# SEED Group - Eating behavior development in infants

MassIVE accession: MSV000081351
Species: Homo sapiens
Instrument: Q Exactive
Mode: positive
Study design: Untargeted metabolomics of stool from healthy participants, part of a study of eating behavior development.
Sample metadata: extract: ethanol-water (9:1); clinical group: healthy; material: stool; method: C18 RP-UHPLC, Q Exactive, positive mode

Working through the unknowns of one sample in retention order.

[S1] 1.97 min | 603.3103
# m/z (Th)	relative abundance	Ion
60.045	0.03
70.065	0.39	C4H8N+
72.081	0.07	C4H10N+
84.045	0.03
86.097	0.12	C5H12N+
98.060	0.03
116.071	1.00	C5H10NO2+
120.081	0.54	C8H10N+
126.055	0.13	C6H8NO2+
138.055	0.18	C7H8NO2+
155.082	0.03
204.088	0.03
213.123	0.03
215.140	0.03
229.155	0.12
263.139	0.98	C14H19N2O3+
264.142	0.07
603.311	0.15	C27H44N6NaO8+ (precursor)
Call: Ion C27H44N6NaO8+, likely [M+Na]+ of C27H44N6O8; structure open. Class: Polypeptides. This ion alone may not settle the call.

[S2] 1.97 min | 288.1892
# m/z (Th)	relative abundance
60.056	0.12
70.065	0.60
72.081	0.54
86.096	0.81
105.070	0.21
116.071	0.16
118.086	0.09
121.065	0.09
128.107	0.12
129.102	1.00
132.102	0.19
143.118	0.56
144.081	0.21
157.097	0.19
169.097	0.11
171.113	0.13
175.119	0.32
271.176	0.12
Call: Small ions: 132.102 C6H14NO2+, 118.086 C5H12NO2+, 86.096 C5H12N+, 72.081 C4H10N+, 70.065 C4H8N+. No confident formula. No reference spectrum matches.

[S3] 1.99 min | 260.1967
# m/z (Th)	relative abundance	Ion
70.065	0.08	C4H8N+
84.081	1.00	C5H10N+
86.096	0.19	C5H12N+
98.060	0.07	C5H8NO+
129.102	0.24	C6H13N2O+
141.102	0.08	C7H13N2O+
146.060	0.07
147.113	0.14	C6H15N2O2+
156.081	0.07
156.138	0.09	C9H18NO+
170.096	0.40
172.097	0.08	C8H14NO3+ (C4H12N2 lost)
184.076	0.16
188.071	0.18
226.086	0.11
243.170	0.14	C12H23N2O3+ (NH3 lost)
244.097	0.25
260.198	0.19	C12H26N3O3+ (precursor)
Call: Likely H-Lys-Leu-OH, CC(C)CC(NC(=O)C(N)CCCCN)C(=O)O or a close isomer (C12H25N3O3, [M+H]+). Class: Carboxylic acids and derivatives.

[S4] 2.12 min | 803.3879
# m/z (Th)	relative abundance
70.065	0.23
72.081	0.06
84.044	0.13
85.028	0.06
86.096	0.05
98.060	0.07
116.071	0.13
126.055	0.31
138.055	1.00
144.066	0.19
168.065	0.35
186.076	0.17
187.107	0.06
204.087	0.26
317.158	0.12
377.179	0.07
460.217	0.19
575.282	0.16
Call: Small ions: 144.066 C6H10NO3+, 138.055 C7H8NO2+, 126.055 C6H8NO2+, 116.071 C5H10NO2+, 86.096 C5H12N+, 85.028 C4H5O2+, 84.044 C4H6NO+, 72.081 C4H10N+, 70.065 C4H8N+. No confident formula. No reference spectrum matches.

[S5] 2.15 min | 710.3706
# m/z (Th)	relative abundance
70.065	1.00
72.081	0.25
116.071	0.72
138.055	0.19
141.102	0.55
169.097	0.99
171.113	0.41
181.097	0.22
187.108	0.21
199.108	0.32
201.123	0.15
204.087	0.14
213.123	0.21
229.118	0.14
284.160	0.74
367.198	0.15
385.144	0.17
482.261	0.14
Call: Small ions: 171.113 C8H15N2O2+, 169.097 C8H13N2O2+, 141.102 C7H13N2O+, 138.055 C7H8NO2+, 116.071 C5H10NO2+, 72.081 C4H10N+, 70.065 C4H8N+. No confident formula. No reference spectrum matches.

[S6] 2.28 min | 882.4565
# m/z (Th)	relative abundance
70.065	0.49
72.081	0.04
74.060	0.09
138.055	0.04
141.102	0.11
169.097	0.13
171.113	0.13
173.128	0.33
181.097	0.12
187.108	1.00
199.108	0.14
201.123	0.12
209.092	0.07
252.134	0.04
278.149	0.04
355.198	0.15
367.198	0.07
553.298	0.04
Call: Small ions: 173.128 C8H17N2O2+, 171.113 C8H15N2O2+, 169.097 C8H13N2O2+, 141.102 C7H13N2O+, 74.060 C3H8NO+, 70.065 C4H8N+. No confident formula. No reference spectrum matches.

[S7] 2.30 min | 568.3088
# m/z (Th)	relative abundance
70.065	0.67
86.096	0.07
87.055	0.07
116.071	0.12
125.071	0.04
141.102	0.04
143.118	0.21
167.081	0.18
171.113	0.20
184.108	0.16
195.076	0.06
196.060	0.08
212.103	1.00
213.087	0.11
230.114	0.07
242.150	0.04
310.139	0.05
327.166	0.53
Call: Small ions: 171.113 C8H15N2O2+, 167.081 C8H11N2O2+, 143.118 C7H15N2O+, 116.071 C5H10NO2+, 87.055 C3H7N2O+, 86.096 C5H12N+, 70.065 C4H8N+. No confident formula. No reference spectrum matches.

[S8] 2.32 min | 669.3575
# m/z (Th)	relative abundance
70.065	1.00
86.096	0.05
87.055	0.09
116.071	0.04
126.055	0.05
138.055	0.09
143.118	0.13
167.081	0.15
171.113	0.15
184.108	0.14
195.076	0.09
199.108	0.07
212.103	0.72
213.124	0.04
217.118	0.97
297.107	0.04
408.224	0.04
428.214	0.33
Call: Small ions: 171.113 C8H15N2O2+, 167.081 C8H11N2O2+, 143.118 C7H15N2O+, 138.055 C7H8NO2+, 87.055 C3H7N2O+, 86.096 C5H12N+, 70.065 C4H8N+. No confident formula. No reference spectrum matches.

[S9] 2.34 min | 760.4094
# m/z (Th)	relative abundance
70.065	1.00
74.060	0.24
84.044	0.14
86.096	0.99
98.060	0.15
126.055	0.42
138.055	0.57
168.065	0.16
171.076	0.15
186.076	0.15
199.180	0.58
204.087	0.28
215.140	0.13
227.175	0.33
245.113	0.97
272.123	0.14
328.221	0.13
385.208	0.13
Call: Small ions: 171.076 C7H11N2O3+, 138.055 C7H8NO2+, 126.055 C6H8NO2+, 98.060 C5H8NO+, 86.096 C5H12N+, 84.044 C4H6NO+, 74.060 C3H8NO+, 70.065 C4H8N+. No confident formula. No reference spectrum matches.

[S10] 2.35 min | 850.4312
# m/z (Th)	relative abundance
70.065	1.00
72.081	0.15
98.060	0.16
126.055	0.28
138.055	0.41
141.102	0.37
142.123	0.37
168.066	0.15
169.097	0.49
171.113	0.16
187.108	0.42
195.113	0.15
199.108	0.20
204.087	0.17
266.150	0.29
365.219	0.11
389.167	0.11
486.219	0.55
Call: Small ions: 171.113 C8H15N2O2+, 169.097 C8H13N2O2+, 168.066 C8H10NO3+, 142.123 C8H16NO+, 141.102 C7H13N2O+, 138.055 C7H8NO2+, 126.055 C6H8NO2+, 98.060 C5H8NO+, 72.081 C4H10N+, 70.065 C4H8N+. No confident formula. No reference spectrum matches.

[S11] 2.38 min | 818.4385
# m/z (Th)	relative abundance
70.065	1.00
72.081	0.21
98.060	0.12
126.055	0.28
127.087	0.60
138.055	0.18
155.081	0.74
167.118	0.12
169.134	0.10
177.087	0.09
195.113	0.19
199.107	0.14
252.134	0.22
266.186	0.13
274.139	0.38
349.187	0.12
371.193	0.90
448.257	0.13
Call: Small ions: 169.134 C9H17N2O+, 167.118 C9H15N2O+, 155.081 C7H11N2O2+, 138.055 C7H8NO2+, 127.087 C6H11N2O+, 126.055 C6H8NO2+, 98.060 C5H8NO+, 72.081 C4H10N+, 70.065 C4H8N+. No confident formula. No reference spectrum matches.

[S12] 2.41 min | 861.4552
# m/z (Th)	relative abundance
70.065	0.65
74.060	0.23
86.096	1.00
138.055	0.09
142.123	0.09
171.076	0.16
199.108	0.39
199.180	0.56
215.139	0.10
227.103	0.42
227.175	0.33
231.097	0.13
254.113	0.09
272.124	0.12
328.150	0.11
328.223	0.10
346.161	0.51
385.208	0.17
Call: Small ions: 171.076 C7H11N2O3+, 142.123 C8H16NO+, 138.055 C7H8NO2+, 86.096 C5H12N+, 74.060 C3H8NO+, 70.065 C4H8N+. No confident formula. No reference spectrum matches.

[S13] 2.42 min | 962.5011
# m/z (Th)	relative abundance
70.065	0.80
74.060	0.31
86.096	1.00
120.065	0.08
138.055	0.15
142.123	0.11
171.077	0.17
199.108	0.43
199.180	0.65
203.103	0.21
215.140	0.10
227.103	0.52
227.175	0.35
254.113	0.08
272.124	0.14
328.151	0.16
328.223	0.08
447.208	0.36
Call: Small ions: 171.077 C7H11N2O3+, 142.123 C8H16NO+, 138.055 C7H8NO2+, 120.065 C4H10NO3+, 86.096 C5H12N+, 74.060 C3H8NO+, 70.065 C4H8N+. No confident formula. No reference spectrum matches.

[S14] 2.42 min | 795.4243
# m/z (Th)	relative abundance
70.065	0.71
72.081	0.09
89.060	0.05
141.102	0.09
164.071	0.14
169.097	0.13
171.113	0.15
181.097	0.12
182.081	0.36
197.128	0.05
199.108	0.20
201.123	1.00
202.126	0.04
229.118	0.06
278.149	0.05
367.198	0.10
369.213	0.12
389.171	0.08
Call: Small ions: 171.113 C8H15N2O2+, 169.097 C8H13N2O2+, 141.102 C7H13N2O+, 89.060 C4H9O2+, 72.081 C4H10N+, 70.065 C4H8N+. No confident formula. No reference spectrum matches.

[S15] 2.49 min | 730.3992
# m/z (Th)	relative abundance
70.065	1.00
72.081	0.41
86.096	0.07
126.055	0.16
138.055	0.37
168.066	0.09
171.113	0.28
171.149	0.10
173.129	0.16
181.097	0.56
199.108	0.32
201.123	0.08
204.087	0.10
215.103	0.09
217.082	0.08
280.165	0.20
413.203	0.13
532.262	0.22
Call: Small ions: 173.129 C8H17N2O2+, 171.149 C9H19N2O+, 171.113 C8H15N2O2+, 168.066 C8H10NO3+, 138.055 C7H8NO2+, 126.055 C6H8NO2+, 86.096 C5H12N+, 72.081 C4H10N+, 70.065 C4H8N+. No confident formula. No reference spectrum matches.

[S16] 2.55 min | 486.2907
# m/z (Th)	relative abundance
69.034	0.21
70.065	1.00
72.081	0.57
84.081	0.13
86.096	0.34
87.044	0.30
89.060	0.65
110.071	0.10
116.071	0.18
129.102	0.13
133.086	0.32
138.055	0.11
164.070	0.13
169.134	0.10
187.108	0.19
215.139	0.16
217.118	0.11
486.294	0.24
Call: Small ions: 169.134 C9H17N2O+, 138.055 C7H8NO2+, 129.102 C6H13N2O+, 116.071 C5H10NO2+, 110.071 C5H8N3+, 89.060 C4H9O2+, 87.044 C4H7O2+, 86.096 C5H12N+, 84.081 C5H10N+, 72.081 C4H10N+, 70.065 C4H8N+, 69.034 C4H5O+. No confident formula. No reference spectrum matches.

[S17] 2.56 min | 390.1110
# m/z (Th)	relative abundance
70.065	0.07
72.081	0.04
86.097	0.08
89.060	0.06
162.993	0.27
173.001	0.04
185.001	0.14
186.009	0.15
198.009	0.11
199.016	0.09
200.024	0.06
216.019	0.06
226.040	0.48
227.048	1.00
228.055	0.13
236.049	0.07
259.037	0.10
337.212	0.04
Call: Tentative formulas, best first: C18H20N3O5S+ 0.77. The first would be C18H19N3O5S as [M+H]+. Under C18H20N3O5S+: fragments: 236.049 C10H10N3O2S+, 227.048 C9H11N2O3S+, 185.001 C6H5N2O3S+, 173.001 C5H5N2O3S+, 86.097 C5H12N+, 70.065 C4H8N+. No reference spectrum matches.

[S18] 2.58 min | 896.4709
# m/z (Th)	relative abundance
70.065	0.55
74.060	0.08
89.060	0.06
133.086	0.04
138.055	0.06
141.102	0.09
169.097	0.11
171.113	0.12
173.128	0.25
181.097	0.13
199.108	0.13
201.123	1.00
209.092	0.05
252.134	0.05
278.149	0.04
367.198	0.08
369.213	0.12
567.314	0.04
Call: Small ions: 173.128 C8H17N2O2+, 171.113 C8H15N2O2+, 169.097 C8H13N2O2+, 141.102 C7H13N2O+, 138.055 C7H8NO2+, 89.060 C4H9O2+, 74.060 C3H8NO+, 70.065 C4H8N+. No confident formula. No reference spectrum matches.

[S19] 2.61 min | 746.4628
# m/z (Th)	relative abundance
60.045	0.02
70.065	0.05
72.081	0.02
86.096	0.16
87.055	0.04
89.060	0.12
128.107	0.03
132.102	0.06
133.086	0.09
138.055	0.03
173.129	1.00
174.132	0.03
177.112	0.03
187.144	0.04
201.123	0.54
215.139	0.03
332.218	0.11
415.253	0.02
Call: Small ions: 173.129 C8H17N2O2+, 132.102 C6H14NO2+, 89.060 C4H9O2+, 86.096 C5H12N+. No confident formula. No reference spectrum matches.

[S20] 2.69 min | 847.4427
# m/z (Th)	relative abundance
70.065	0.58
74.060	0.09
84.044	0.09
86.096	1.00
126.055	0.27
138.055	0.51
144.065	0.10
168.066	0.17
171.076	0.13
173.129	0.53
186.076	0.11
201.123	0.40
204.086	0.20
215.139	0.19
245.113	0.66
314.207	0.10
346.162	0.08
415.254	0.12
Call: Small ions: 173.129 C8H17N2O2+, 171.076 C7H11N2O3+, 168.066 C8H10NO3+, 144.065 C6H10NO3+, 138.055 C7H8NO2+, 126.055 C6H8NO2+, 86.096 C5H12N+, 84.044 C4H6NO+, 74.060 C3H8NO+, 70.065 C4H8N+. No confident formula. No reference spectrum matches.

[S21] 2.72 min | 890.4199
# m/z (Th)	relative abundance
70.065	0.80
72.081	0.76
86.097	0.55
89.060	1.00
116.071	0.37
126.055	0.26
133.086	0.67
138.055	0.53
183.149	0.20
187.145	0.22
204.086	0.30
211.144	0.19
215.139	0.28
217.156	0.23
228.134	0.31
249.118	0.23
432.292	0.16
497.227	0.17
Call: Small ions: 138.055 C7H8NO2+, 126.055 C6H8NO2+, 116.071 C5H10NO2+, 89.060 C4H9O2+, 86.097 C5H12N+, 72.081 C4H10N+, 70.065 C4H8N+. No confident formula. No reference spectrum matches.

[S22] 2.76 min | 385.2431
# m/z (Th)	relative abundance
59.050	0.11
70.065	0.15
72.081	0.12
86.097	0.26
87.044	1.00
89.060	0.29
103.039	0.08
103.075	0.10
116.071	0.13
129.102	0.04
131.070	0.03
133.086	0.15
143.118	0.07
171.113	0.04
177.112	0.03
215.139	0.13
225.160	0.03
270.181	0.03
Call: Small ions: 143.118 C7H15N2O+, 116.071 C5H10NO2+, 103.075 C5H11O2+, 103.039 C4H7O3+, 89.060 C4H9O2+, 87.044 C4H7O2+, 86.097 C5H12N+, 72.081 C4H10N+, 70.065 C4H8N+, 59.050 C3H7O+. No confident formula. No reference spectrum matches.

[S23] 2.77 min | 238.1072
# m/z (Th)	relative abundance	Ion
84.081	0.01
89.060	0.02
120.081	1.00	C8H10N+
121.084	0.03
165.139	0.01
166.086	0.08	C9H12NO2+ (C3H4O2 lost)
192.102	0.31	C11H14NO2+ (CH2O2 lost)
193.105	0.02
238.108	0.01	C12H16NO4+ (precursor)
Call: Tentatively N-lactoyl-phenylalanine, CC(O)C(=O)NC(Cc1ccccc1)C(=O)O (C12H15NO4, [M+H]+). Class: Carboxylic acids and derivatives.
Chance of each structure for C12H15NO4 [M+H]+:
- N-lactoyl-phenylalanine, CC(O)C(=O)NC(Cc1ccccc1)C(=O)O, p=0.59
- 3-hydroxypropionyl phenylalanine, O=C(CCO)NC(Cc1ccccc1)C(=O)O, p=0.07
- other, p=0.34

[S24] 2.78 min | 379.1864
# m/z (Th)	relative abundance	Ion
70.065	0.16	C4H8N+
72.081	0.04	C4H10N+
84.081	0.03
86.097	0.09	C5H12N+
89.060	0.22	C4H9O2+
133.086	0.08
144.081	0.05	C10H10N+
156.081	1.00	C11H10N+
157.085	0.05
158.097	0.07	C11H12N+
168.081	0.12	C12H10N+
183.092	0.22	C12H11N2+
188.071	0.04
229.097	0.92	C13H13N2O2+
230.101	0.05
306.170	0.05	C17H24NO4+ (C2H3NO2 lost)
362.159	0.07	C19H24NO6+ (NH3 lost)
379.186	0.20	C19H27N2O6+ (precursor)
Call: Ion formula probably C19H27N2O6+. This scan alone may not settle the call.
Chance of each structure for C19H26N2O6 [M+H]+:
- CC(C=CC1(O)C(C)=CC(=O)CC1(C)C)=CC(=O)NC(CC(N)=O)C(=O)O, p=0.26
- other, p=0.74

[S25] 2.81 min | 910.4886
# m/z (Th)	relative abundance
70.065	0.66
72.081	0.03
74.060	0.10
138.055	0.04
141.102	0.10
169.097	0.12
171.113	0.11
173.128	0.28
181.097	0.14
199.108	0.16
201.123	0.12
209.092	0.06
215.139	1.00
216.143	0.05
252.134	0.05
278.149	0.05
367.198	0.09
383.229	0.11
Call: Small ions: 173.128 C8H17N2O2+, 171.113 C8H15N2O2+, 169.097 C8H13N2O2+, 141.102 C7H13N2O+, 74.060 C3H8NO+, 70.065 C4H8N+. No confident formula. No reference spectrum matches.
